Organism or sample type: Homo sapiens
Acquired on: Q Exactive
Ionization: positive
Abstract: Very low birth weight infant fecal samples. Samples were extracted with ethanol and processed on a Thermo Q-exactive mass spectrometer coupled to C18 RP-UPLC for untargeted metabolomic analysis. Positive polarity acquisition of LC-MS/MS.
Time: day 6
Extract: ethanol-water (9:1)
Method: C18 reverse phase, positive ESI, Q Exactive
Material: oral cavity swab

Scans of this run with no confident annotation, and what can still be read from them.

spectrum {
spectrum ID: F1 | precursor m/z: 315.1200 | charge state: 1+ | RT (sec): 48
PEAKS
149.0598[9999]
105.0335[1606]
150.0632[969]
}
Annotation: Tentative composition C16H20NaO5+. Possibly formed in the source.

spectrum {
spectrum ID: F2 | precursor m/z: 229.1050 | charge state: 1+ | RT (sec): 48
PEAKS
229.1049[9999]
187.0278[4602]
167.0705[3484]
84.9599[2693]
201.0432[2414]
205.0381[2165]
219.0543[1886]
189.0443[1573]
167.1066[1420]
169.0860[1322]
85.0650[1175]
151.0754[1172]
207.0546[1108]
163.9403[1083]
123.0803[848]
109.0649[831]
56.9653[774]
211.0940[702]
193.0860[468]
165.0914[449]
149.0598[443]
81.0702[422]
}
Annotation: Precursor loses H2O to 211.0940. Ion formula C9H18NaO5+; adduct and structure open. This scan alone may not settle the call.

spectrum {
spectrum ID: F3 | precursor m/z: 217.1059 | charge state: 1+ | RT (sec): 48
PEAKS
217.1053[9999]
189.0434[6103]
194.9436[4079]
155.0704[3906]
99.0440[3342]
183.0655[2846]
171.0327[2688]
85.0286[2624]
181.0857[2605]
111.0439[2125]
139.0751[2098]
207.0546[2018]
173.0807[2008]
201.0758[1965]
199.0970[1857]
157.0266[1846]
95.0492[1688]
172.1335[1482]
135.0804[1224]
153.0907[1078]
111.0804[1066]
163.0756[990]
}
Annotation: Tentative composition C9H14N4NaO+. This scan alone may not settle the call.
